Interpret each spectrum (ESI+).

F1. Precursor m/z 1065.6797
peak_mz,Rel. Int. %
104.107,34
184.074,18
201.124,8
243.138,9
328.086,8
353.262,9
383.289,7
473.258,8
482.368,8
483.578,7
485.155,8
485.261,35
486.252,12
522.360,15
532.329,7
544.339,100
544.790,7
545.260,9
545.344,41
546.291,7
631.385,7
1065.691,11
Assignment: Ion formula C52H104N2NaO14P2+; adduct and structure open. A better scan would help confirm this. Some main peaks are unassigned, so the spectrum may be mixed. It comes off at 3.8 min.

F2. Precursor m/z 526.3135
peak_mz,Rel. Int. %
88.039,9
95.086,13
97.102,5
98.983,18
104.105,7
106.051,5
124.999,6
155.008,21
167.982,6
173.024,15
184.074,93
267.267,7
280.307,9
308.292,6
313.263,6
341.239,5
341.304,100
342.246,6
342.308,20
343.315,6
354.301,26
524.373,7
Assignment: A weak lead: LPS 18:0, C24H48NO9P, [M+H]+. (p = 0.55). It comes off at 4.1 min.
Annotated peaks: 354.301: C21H40NO3+ (loss of C3H9O6P); 341.304: C21H41O3+ (loss of C3H8NO6P); 267.267: C18H35O+; 184.074: C5H15NO4P+; 124.999: C2H6O4P+; 106.051: C3H8NO3+; 98.983: H4O4P+; 97.102: C7H13+; 95.086: C7H11+; 88.039: C3H6NO2+

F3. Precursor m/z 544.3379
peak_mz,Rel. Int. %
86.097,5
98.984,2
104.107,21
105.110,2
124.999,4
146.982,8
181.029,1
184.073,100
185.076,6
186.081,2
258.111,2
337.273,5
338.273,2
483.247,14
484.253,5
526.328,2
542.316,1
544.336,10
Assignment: Probably LPC 20:4, C28H50NO7P, as [M+H]+. (p = 0.73). It comes off at 3.4 min.
Annotated peaks: 544.336: C28H51NO7P+ precursor; 337.273: C21H37O3+; 184.073: C5H15NO4P+; 124.999: C2H6O4P+; 104.107: C5H14NO+; 86.097: C5H12N+

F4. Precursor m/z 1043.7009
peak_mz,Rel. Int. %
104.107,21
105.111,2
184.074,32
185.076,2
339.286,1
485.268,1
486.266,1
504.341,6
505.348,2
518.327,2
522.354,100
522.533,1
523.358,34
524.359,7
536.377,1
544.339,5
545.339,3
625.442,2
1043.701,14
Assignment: Ion formula C52H105N2O14P2+; adduct and structure open. Some main peaks are unassigned, so the spectrum may be mixed. It comes off at 3.8 min.

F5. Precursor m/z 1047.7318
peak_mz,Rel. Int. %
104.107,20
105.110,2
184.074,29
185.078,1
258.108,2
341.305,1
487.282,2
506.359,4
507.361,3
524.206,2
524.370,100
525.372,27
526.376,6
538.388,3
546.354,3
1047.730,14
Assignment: Ion formula C52H109N2O14P2+; adduct and structure open. Some main peaks are unassigned, so the spectrum may be mixed. It comes off at 4.3 min.

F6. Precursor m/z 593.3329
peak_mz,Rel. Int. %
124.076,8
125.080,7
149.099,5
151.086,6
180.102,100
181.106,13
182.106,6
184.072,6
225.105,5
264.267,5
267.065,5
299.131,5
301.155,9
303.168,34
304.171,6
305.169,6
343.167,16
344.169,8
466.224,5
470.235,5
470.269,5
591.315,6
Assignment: Ion C33H45N4O6+, likely [M+H]+ of C33H44N4O6; structure open. (p = 0.89). It comes off at 2.8 min.
Annotated peaks: 470.269: C31H36NO3+ (loss of C2H9N3O3); 470.235: C30H32NO4+ (loss of C3H13N3O2); 466.224: C27H32NO6+ (loss of C6H13N3); 305.169: C13H25N2O6+; 301.155: C17H21N2O3+; 299.131: C19H15N4+; 264.267: C18H34N+; 184.072: C7H10N3O3+; 180.102: C10H14NO2+; 151.086: C8H11N2O+; 124.076: C7H10NO+
Structure candidates for C33H44N4O6 [M+H]+, most likely first: Urobilinogen, CCC1=C(C)C(Cc2[nH]c(Cc3[nH]c(CC4NC(=O)C(C)=C4CC)c(C)c3CCC(=O)O)c(CCC(=O)O)c2C)NC1=O, p=47%; CCC1=C(C)C(Cc2[nH]c(Cc3[nH]c(C=C4NC(=O)C(C)C4CC)c(C)c3CCC(=O)O)c(CCC(=O)O)c2C)NC1=O, p=5%; CCC1=C(C)C(Cc2[nH]c(Cc3[nH]c(CC4NC(=O)C(CC)=C4C)c(C)c3CCC(=O)O)c(CCC(=O)O)c2C)NC1=O, p=5%; C=CC1=C(O)NC(Cc2[nH]c(Cc3[nH]c(C=C4NC(=O)C(C)C4CC)c(C)c3CCC(=O)O)c(CCC(=O)O)c2C)C1C, p=3%; not listed, p=40%

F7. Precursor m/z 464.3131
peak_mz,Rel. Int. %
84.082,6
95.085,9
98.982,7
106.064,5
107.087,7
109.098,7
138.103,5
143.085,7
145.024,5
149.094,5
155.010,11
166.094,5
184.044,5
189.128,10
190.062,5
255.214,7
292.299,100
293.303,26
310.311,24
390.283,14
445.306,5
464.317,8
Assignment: A weak lead: LPE O-18:2, C23H46NO6P, [M+H]+. (p = 0.64). It comes off at 3.9 min.
Annotated peaks: 464.317: C23H47NO6P+ precursor; 310.311: C20H40NO+ (loss of C3H7O5P); 292.299: C20H38N+ (loss of C3H9O6P); 190.062: C7H13NO3P+; 189.128: C13H17O+; 155.010: C3H8O5P+; 143.085: C11H11+; 107.087: C8H11+; 95.085: C7H11+; 84.082: C5H10N+

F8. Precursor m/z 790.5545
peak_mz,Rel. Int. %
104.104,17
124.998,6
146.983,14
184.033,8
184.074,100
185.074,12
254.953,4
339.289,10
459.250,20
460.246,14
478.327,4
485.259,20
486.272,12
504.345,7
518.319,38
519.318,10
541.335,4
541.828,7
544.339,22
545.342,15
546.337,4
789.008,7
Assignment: A weak lead: PC 34:2;O2, C42H80NO10P, [M+H]+. (p = 0.61). It comes off at 3.7 min.
Annotated peaks: 546.337: C24H53NO10P+; 545.342: C25H54O10P+; 544.339: C28H51NO7P+; 504.345: C26H51NO6P+; 478.327: C24H49NO6P+; 460.246: C22H39NO7P+; 459.250: C23H40O7P+; 339.289: C21H39O3+; 254.953: C5H4O10P+; 184.074: C5H15NO4P+

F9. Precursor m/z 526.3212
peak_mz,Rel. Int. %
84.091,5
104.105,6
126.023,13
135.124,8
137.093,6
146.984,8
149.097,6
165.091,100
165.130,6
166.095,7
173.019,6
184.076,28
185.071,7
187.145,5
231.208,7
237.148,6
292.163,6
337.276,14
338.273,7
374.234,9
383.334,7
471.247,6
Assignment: Ion C28H48NO6S+, likely [M+H]+ of C28H47NO6S; structure open. A better scan would help confirm this. (p = 0.71). It comes off at 3.5 min.
Annotated peaks: 337.276: C21H37O3+ (loss of C7H11NO3S); 237.148: C14H21O3+; 184.076: C12H10NO+; 165.091: C10H13O2+; 149.097: C10H13O+; 126.023: C2H8NO3S+

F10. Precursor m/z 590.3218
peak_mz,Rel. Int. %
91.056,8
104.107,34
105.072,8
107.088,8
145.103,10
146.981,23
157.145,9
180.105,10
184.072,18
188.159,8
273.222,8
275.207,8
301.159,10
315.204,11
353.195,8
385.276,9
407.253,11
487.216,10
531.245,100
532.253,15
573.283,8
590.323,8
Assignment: Probably LPC 22:6, C30H50NO7P, as [M+Na]+. (p = 0.76). It comes off at 3.4 min.
Annotated peaks: 590.323: C30H50NNaO7P+ precursor; 532.253: C27H42NaO7P+•; 531.245: C27H41NaO7P+ (loss of C3H9N); 385.276: C25H37O3+; 301.159: C22H21O+; 273.222: C19H29O+; 146.981: C2H5NaO4P+; 104.107: C5H14NO+

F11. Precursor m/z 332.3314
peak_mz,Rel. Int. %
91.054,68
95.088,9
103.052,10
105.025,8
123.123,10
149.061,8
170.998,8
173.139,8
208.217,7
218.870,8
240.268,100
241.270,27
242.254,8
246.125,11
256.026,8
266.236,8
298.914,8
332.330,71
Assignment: Tentatively Benzyl-dimethyl-tetradecylammonium, CCCCCCCCCCCCCC[N+](C)(C)Cc1ccccc1 or a related isomer (C23H42N, [M]+). Likely class: Benzene and substituted derivatives. A better scan would help confirm this. (p = 0.54). It comes off at 4.2 min.
Annotated peaks: 332.330: C23H42N+ precursor; 240.268: C16H34N+ (loss of C7H8); 91.054: C7H7+
Structure candidates for C23H42N [M]+, most likely first: Benzyl-dimethyl-tetradecylammonium, CCCCCCCCCCCCCC[N+](C)(C)Cc1ccccc1, p=54%; benzyl-dodecyl-methyl-propylazanium, CCCCCCCCCCCC[N+](C)(CCC)Cc1ccccc1, p=6%; not listed, p=40%

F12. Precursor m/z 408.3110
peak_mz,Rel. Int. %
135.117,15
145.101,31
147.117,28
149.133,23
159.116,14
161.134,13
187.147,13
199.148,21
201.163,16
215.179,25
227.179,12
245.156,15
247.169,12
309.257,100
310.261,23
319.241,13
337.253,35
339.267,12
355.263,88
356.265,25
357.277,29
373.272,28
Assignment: Tentatively 12-Ketolithocholic acid, CC(CCC(=O)O)C1CCC2C3CCC4CC(O)CCC4(C)C3CC(=O)C12C (C24H38O4, [M+NH4]+). Likely class: Steroids and steroid derivatives. (p = 0.55). It comes off at 2.9 min.
Annotated peaks: 373.272: C24H37O3+ (loss of H2O + NH3); 355.263: C24H35O2+ (loss of 2 H2O + NH3); 337.253: C24H33O+ (loss of H9NO3); 319.241: C24H31+ (loss of H11NO4); 309.257: C23H33+ (loss of CH9NO4); 247.169: C16H23O2+ (loss of C8H19NO2); 215.179: C16H23+ (loss of C8H19NO4); 201.163: C15H21+; 199.148: C15H19+; 187.147: C14H19+; 159.116: C12H15+; 149.133: C11H17+; 147.117: C11H15+; 145.101: C11H13+; 135.117: C10H15+
Structure candidates for C24H38O4 [M+NH4]+, most likely first: 12-Ketolithocholic acid, CC(CCC(=O)O)C1CCC2C3CCC4CC(O)CCC4(C)C3CC(=O)C12C, p=55%; 7beta-Hydroxy-12-oxo-5beta-cholan-24-oic Acid, CC(CCC(=O)O)C1CCC2C3C(O)CC4CCCCC4(C)C3CC(=O)C12C, p=7%; 3a,7k-chenodeoxy-cholic-acid, CC(CCC(=O)O)C1CCC2C3C(=O)CC4CC(O)CCC4(C)C3CCC12C, p=6%; not listed, p=32%

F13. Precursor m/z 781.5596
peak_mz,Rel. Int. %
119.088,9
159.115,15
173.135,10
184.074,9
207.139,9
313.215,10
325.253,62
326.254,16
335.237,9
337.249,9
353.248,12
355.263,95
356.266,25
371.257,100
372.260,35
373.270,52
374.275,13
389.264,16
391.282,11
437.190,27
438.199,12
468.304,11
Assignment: Ion formula C48H77O8+; adduct and structure open. A better scan would help confirm this. (p = 0.98). It comes off at 3.1 min.
Annotated peaks: 391.282: C24H39O4+; 371.257: C24H35O3+; 355.263: C24H35O2+; 353.248: C24H33O2+; 335.237: C24H31O+; 325.253: C23H33O+; 313.215: C21H29O2+; 207.139: C13H19O2+

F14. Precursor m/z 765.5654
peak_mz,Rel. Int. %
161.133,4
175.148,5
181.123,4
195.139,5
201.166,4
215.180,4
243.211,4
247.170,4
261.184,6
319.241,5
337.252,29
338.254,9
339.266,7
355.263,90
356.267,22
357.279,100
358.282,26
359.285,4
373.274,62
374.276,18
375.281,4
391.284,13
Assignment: Tentative composition C48H77O7+. (p = 0.76). It comes off at 2.9 min.
Annotated peaks: 391.284: C24H39O4+; 373.274: C24H37O3+; 357.279: C24H37O2+; 355.263: C24H35O2+; 337.252: C24H33O+; 319.241: C24H31+; 261.184: C17H25O2+; 215.180: C16H23+; 195.139: C12H19O2+; 181.123: C11H17O2+; 175.148: C13H19+

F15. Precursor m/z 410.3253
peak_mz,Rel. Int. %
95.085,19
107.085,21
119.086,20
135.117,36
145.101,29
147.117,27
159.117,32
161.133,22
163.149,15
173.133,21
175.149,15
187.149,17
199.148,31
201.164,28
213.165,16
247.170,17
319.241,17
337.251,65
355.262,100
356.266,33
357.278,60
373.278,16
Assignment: Ion formula C24H44NO4+; adduct and structure open. Likely class: Steroids and steroid derivatives. (p = 1.00). It comes off at 2.9 min.
Annotated peaks: 357.278: C24H37O2+ (loss of 2 H2O + NH3); 213.165: C16H21+ (loss of C8H23NO4); 201.164: C15H21+; 199.148: C15H19+; 187.149: C14H19+; 175.149: C13H19+; 173.133: C13H17+; 163.149: C12H19+; 161.133: C12H17+; 159.117: C12H15+; 147.117: C11H15+; 145.101: C11H13+; 135.117: C10H15+; 119.086: C9H11+; 107.085: C8H11+; 95.085: C7H11+

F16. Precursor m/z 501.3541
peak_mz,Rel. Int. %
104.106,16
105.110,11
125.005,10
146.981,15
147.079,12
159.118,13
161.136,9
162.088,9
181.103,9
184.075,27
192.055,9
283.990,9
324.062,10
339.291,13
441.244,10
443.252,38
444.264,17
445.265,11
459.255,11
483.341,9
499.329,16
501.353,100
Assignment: Losses from the precursor: H2O to 483.341. Small ions: 159.118 C12H15+, 104.106 C5H14NO+. It comes off at 3.8 min.

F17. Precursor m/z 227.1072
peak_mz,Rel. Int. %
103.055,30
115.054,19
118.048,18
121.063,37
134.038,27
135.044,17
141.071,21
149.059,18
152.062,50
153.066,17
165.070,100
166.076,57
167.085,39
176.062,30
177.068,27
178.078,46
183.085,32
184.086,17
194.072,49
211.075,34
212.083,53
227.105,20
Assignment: Tentatively Pinosylvin methyl ether, COc1cc(O)cc(C=Cc2ccccc2)c1 (C15H14O2, [M+H]+). Likely class: Stilbenes. (p = 0.62). It comes off at 3.1 min.
Annotated peaks: 227.105: C15H15O2+ precursor; 212.083: C14H12O2+•; 211.075: C14H11O2+ (loss of CH4); 194.072: C14H10O+•; 178.078: C14H10+•; 176.062: C14H8+•; 167.085: C13H11+ (loss of C2H4O2); 165.070: C13H9+ (loss of C2H6O2); 152.062: C12H8+•; 149.059: C9H9O2+ (loss of C6H6); 141.071: C11H9+ (loss of C4H6O2); 135.044: C8H7O2+ (loss of C7H8); 115.054: C9H7+ (loss of C6H8O2); 103.055: C8H7+ (loss of C7H8O2)
Structure candidates for C15H14O2 [M+H]+, most likely first: Pinosylvin methyl ether, COc1cc(O)cc(C=Cc2ccccc2)c1, p=62%; 5-methoxy-2-[(E)-2-phenylethenyl]phenol, COc1ccc(C=Cc2ccccc2)c(O)c1, p=6%; not listed, p=32%

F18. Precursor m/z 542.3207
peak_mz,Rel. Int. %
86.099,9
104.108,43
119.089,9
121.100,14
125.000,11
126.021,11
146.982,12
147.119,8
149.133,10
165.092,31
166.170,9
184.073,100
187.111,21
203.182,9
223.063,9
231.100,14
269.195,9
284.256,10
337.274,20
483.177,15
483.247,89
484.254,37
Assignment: Tentative composition C26H50NNaO7P+. Likely class: Glycerophospholipids. (p = 0.59). It comes off at 3.5 min.
Annotated peaks: 483.247: C23H41NaO7P+ (loss of C3H9N); 337.274: C21H37O3+; 187.111: C13H15O+; 165.092: C10H13O2+; 149.133: C11H17+; 146.982: C2H5NaO4P+; 104.108: C5H14NO+

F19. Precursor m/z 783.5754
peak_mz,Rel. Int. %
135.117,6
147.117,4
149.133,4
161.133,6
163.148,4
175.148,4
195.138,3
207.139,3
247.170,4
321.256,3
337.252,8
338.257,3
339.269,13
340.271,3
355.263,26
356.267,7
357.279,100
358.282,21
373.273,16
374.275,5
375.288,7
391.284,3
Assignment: Tentatively CC(CCC(=O)O)C1CCC2C3C(O)CC4CC(OC(=O)CCC(C)C5CCC6C7C(O)CC8CC(O)CCC8(C)C7CC(O)C56C)CCC4(C)C3CCC12C or a related isomer (C48H78O8, [M+H]+). (p = 0.52). It comes off at 2.9 min.
Annotated peaks: 375.288: C24H39O3+; 373.273: C24H37O3+; 357.279: C24H37O2+; 355.263: C24H35O2+; 339.269: C24H35O+; 337.252: C24H33O+; 175.148: C13H19+; 163.148: C12H19+; 161.133: C12H17+; 149.133: C11H17+; 135.117: C10H15+
Structure candidates for C48H78O8 [M+H]+, most likely first: CC(CCC(=O)O)C1CCC2C3C(O)CC4CC(OC(=O)CCC(C)C5CCC6C7C(O)CC8CC(O)CCC8(C)C7CC(O)C56C)CCC4(C)C3CCC12C, p=38%; CC(CCC(=O)OC1CCC2(C)C(C1)CC(O)C1C2CC(O)C2(C)C(C(C)CCC(=O)O)CCC12)C1CCC2C3CCC4CC(O)CCC4(C)C3CC(O)C12C, p=10%; CC(CCC(=O)OC1CCC2(C)C(C1)CC(O)C1C2CC(O)C2(C)C(C(C)CCC(=O)O)CCC12)C1CCC2C3C(O)CC4CC(O)CCC4(C)C3CCC12C, p=7%; not listed, p=45%

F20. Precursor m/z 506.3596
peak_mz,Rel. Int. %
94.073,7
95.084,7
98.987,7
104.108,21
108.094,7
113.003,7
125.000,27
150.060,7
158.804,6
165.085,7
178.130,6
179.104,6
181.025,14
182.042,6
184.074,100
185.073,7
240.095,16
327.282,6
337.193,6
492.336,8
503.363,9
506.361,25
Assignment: Ion C26H53NO6P+, likely [M+H]+ of C26H52NO6P; structure open. Likely class: Glycerophospholipids. (p = 0.86). It comes off at 4.0 min.
Annotated peaks: 506.361: C26H53NO6P+ precursor; 184.074: C5H15NO4P+; 125.000: C2H6O4P+; 104.108: C5H14NO+

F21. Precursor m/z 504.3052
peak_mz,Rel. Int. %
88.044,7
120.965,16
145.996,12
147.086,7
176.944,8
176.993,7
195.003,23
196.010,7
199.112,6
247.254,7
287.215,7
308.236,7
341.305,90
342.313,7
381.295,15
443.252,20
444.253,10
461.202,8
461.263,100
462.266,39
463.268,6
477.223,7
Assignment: A weak lead: LPE 18:0, C23H48NO7P, [M+Na]+. (p = 0.61). It comes off at 4.3 min.
Annotated peaks: 461.263: C21H43NaO7P+ (loss of C2H5N); 443.252: C21H41NaO6P+ (loss of C2H7NO); 381.295: C21H42NaO4+ (loss of C2H6NO3P); 341.305: C21H41O3+ (loss of C2H7NNaO4P); 199.112: C14H15O+; 195.003: C3H9NaO6P+; 176.993: C3H7NaO5P+

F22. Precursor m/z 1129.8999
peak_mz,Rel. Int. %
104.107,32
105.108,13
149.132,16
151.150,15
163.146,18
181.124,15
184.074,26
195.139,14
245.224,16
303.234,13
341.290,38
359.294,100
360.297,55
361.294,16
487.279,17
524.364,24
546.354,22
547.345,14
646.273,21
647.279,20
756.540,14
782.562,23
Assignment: Small ions: 104.107 C5H14NO+. It comes off at 4.3 min.

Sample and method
Species: Mus musculus
Mass spectrometer: impact
Study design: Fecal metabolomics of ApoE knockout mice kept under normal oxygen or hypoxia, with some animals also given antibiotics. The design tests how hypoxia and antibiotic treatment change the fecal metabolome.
Genotype: ApoE knockout
Material: feces
Title: ApoE-Knockout Mice Hypoxia Antibiotics
